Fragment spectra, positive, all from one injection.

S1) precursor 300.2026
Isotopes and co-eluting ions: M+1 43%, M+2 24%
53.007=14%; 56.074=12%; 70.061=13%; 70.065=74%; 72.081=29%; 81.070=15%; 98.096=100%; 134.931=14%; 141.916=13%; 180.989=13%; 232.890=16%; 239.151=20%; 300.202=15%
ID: By mass alone: 98.096 C6H12N+, 81.070 C6H9+, 72.081 C4H10N+, 70.065 C4H8N+. Often a marker: 70.065 (proline immonium); isomers are possible. Eluted at 7.8 min. Energy setting: 50.

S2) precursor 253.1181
56.049=24% [C3H6N+]; 60.044=37% [C2H6NO+]; 67.043=5%; 74.060=41% [C3H8NO+]; 93.069=5% [C7H9+]; 110.071=5%; 120.081=100% [C8H10N+]; 131.074=6%; 152.054=7%; 166.087=9% [C9H12NO2+ loss of C3H5NO2]; 210.124=14%
ID: Tentatively Ser-phe, NC(CO)C(=O)NC(Cc1ccccc1)C(=O)O or a related isomer (C12H16N2O4, [M+H]+). Class: Carboxylic acids and derivatives. The spectrum may be mixed. Eluted at 7.8 min. Energy setting: 50.
Chance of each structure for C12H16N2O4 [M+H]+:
Ser-phe, NC(CO)C(=O)NC(Cc1ccccc1)C(=O)O: 0.15
H-Phe-Ser-OH, NC(Cc1ccccc1)C(=O)NC(CO)C(=O)O: 0.04
not listed: 0.81

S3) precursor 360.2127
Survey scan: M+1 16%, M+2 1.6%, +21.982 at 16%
55.054=5% [C4H7+]; 69.070=7% [C5H9+]; 72.081=57% [C4H10N+]; 84.044=4%; 84.081=8% [C5H10N+]; 86.096=100% [C5H12N+]; 148.060=7% [C5H10NO4+]; 185.165=24% [C10H21N2O+]
ID: Tentatively Ile-Val-Glu, CCC(C)C(N)C(=O)NC(C(=O)NC(CCC(=O)O)C(=O)O)C(C)C or a related isomer (C16H29N3O6, [M+H]+). Class: Polypeptides. Eluted at 7.9 min. Energy setting: 50.
Chance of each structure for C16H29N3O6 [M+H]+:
Ile-Val-Glu, CCC(C)C(N)C(=O)NC(C(=O)NC(CCC(=O)O)C(=O)O)C(C)C: 0.30
Leu-Val-Glu, CC(C)CC(N)C(=O)NC(C(=O)NC(CCC(=O)O)C(=O)O)C(C)C: 0.06
Val-Ile-Glu, CCC(C)C(NC(=O)C(N)C(C)C)C(=O)NC(CCC(=O)O)C(=O)O: 0.04
not listed: 0.60

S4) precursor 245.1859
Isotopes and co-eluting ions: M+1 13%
69.070=7% [C5H9+]; 70.065=18% [C4H8N+]; 86.096=100% [C5H12N+]
ID: Tentatively H-Leu-Ile-OH, CCC(C)C(NC(=O)C(N)CC(C)C)C(=O)O or a related isomer (C12H24N2O3, [M+H]+). Class: Carboxylic acids and derivatives. Eluted at 7.9 min. Energy setting: 50.

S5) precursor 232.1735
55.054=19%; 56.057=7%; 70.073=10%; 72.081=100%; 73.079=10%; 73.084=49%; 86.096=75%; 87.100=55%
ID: Tentatively ValylIsoleucine, CCC(C)C(NC(=O)C(N)C(C)C)C(=O)O or a related isomer (C11H22N2O3, [M+H]+). Class: Carboxylic acids and derivatives. What was isolated is the M+1 isotope of that ion. Eluted at 7.9 min. Energy setting: 50.

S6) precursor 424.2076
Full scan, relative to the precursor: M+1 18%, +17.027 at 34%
52.032=5%; 84.045=4% [C4H6NO+]; 86.096=55% [C5H12N+]; 91.054=15% [C7H7+]; 119.049=15% [C8H7O+]; 136.076=100% [C8H10NO+]; 148.062=5%; 249.160=11% [C14H21N2O2+]; 301.710=5%
ID: Tentatively Tyr-Ile-Glu, CCC(C)C(NC(=O)C(N)Cc1ccc(O)cc1)C(=O)NC(CCC(=O)O)C(=O)O or a related isomer (C20H29N3O7, [M+H]+). Class: Polypeptides. Eluted at 7.9 min. Energy setting: 50.
Chance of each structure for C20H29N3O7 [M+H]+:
Tyr-Leu-Glu, CC(C)CC(NC(=O)C(N)Cc1ccc(O)cc1)C(=O)NC(CCC(=O)O)C(=O)O: 0.30
Tyr-Ile-Glu, CCC(C)C(NC(=O)C(N)Cc1ccc(O)cc1)C(=O)NC(CCC(=O)O)C(=O)O: 0.05
Tyr-Glu-Leu, CC(C)CC(NC(=O)C(CCC(=O)O)NC(=O)C(N)Cc1ccc(O)cc1)C(=O)O: 0.03
not listed: 0.62

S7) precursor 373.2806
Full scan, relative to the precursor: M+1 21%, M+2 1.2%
84.081=100% [C5H10N+]; 86.096=16% [C5H12N+]; 101.107=3%; 129.102=42% [C6H13N2O+]; 197.165=7% [C11H21N2O+]
ID: Tentatively Leu-Lys-Leu, CC(C)CC(N)C(=O)NC(CCCCN)C(=O)NC(CC(C)C)C(=O)O or a related isomer (C18H36N4O4, [M+H]+). Class: Polypeptides. Eluted at 7.9 min. Energy setting: 50.

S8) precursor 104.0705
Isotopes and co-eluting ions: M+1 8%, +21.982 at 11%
43.018=4% [C2H3O+ loss of C2H7NO]; 56.049=91% [C3H6N+ loss of CH4O2]; 57.034=4%; 58.065=68% [C3H8N+ loss of CH2O2]; 61.011=100%; 69.034=4% [C4H5O+ loss of H2O + NH3]; 86.060=4% [C4H8NO+ loss of H2O]; 87.044=11% [C4H7O2+ loss of NH3]; 104.071=8% [C4H10NO2+ (precursor)]
ID: C4H10NO2+; most likely C4H9NO2 as [M+H]+. No structure assigned. Eluted at 7.9 min. Energy setting: 50.
Chance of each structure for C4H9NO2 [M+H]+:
(3-aminooxetan-3-yl)methanol, NC1(CO)COC1: 0.11
not listed: 0.89

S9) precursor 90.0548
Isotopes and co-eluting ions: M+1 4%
44.049=100% [C2H6N+ loss of CH2O2]; 72.081=4%; 90.055=6% [C3H8NO2+ (precursor)]
ID: [M+H]+ of C3H7NO2; best candidate, uncertain: Alanine, CC(N)C(=O)O. Class: Carboxylic acids and derivatives. Eluted at 7.9 min. Energy setting: 50.
Chance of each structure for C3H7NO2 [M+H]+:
Alanine, CC(N)C(=O)O: 0.51
Sarcosine, CNCC(=O)O: 0.13
not listed: 0.36

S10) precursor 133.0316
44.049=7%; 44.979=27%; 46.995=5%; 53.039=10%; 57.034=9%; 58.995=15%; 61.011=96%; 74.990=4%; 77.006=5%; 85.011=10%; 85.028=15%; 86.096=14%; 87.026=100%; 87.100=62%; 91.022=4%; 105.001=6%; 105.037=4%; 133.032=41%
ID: Losses from the precursor: CH2O2 to 87.026. By mass alone: 85.028 C4H5O2+, 57.034 C3H5O+, 53.039 C4H5+. The spectrum may be mixed. Eluted at 7.9 min. Energy setting: 50.

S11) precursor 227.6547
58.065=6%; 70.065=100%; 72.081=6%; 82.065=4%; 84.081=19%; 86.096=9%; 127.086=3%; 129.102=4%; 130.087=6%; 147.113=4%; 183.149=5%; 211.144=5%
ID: Unknown. Eluted at 7.9 min. Energy setting: 50.

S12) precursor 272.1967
54.941=17%; 55.054=22% [C4H7+]; 70.065=80% [C4H8N+]; 71.068=16%; 72.081=100% [C4H10N+]; 84.081=90% [C5H10N+]; 86.060=31% [C4H8NO+]; 98.060=39% [C5H8NO+]; 98.096=29% [C6H12N+]; 110.097=27% [C7H12N+]; 152.804=20%; 167.108=21%; 173.129=49% [C8H17N2O2+ loss of C5H9NO]; 185.119=27% [C13H15N+•]; 212.130=47%; 213.113=91%
ID: C13H26N3O3+; most likely C13H25N3O3 as [M+H]+. No structure assigned. Class: Carboxylic acids and derivatives. This scan alone may not settle the call. The spectrum may be mixed. Eluted at 7.9 min. Energy setting: 50.

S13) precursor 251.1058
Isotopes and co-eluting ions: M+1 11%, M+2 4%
56.049=42% [C3H6N+]; 57.053=15%; 61.011=14% [C2H5S+]; 72.933=4%; 74.060=100% [C3H8NO+]; 75.063=37%; 84.045=5% [C4H6NO+]; 104.053=12% [C4H10NS+]; 105.056=8%; 110.072=19%; 111.075=12%; 111.897=4%; 133.032=15% [C5H9O2S+]; 134.035=9%; 150.059=15% [C5H12NO2S+]; 151.062=20%; 191.057=7%
ID: Tentatively Thr-Met, CSCCC(NC(=O)C(N)C(C)O)C(=O)O or a related isomer (C9H18N2O4S, [M+H]+). Class: Carboxylic acids and derivatives. Eluted at 7.9 min. Energy setting: 50.
Chance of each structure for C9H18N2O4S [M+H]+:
Thr-Met, CSCCC(NC(=O)C(N)C(C)O)C(=O)O: 0.28
not listed: 0.72

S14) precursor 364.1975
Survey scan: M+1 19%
70.065=100% [C4H8N+]; 72.081=27% [C4H10N+]; 86.096=12% [C5H12N+]; 91.054=20% [C7H7+]; 96.081=70% [C6H10N+]; 98.097=28% [C6H12N+]; 114.103=19% [C5H12N3+]; 126.872=12%; 127.977=13%; 136.076=30% [C8H10NO+]; 141.102=16% [C7H13N2O+]; 162.092=35% [C10H12NO+]; 202.006=13%; 305.150=37% [C16H21N2O4+ loss of CH5N3]; 364.198=39% [C17H26N5O4+ (precursor)]
ID: C17H26N5O4+; most likely C17H25N5O4 as [M+H]+. No structure assigned. Eluted at 7.9 min. Energy setting: 50.

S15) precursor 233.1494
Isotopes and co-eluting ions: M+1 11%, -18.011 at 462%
55.054=3%; 56.049=32% [C3H6N+]; 57.033=4%; 58.065=7% [C3H8N+]; 61.011=5%; 69.070=8% [C5H9+]; 72.081=9% [C4H10N+]; 74.060=100% [C3H8NO+]; 84.045=7% [C4H6NO+]; 86.096=67% [C5H12N+]; 98.060=4%; 101.071=4%; 132.102=13% [C6H14NO2+]; 187.145=6% [C9H19N2O2+ loss of CH2O2]; 190.053=5%
ID: C10H21N2O4+; most likely C10H20N2O4 as [M+H]+. No structure assigned. Class: Carboxylic acids and derivatives. Eluted at 7.9 min. Energy setting: 50.
Chance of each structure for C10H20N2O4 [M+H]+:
Threonylleucine, CC(C)CC(NC(=O)C(N)C(C)O)C(=O)O: 0.30
Thr-Ile, CCC(C)C(NC(=O)C(N)C(C)O)C(=O)O: 0.10
not listed: 0.60

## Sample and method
Species: Escherichia coli
Instrument: Thermo Orbitrap Exploris 240
Sample: strain: clinical isolate; dose: 4x MIC; material: culture supernatant; time: 2 h
Data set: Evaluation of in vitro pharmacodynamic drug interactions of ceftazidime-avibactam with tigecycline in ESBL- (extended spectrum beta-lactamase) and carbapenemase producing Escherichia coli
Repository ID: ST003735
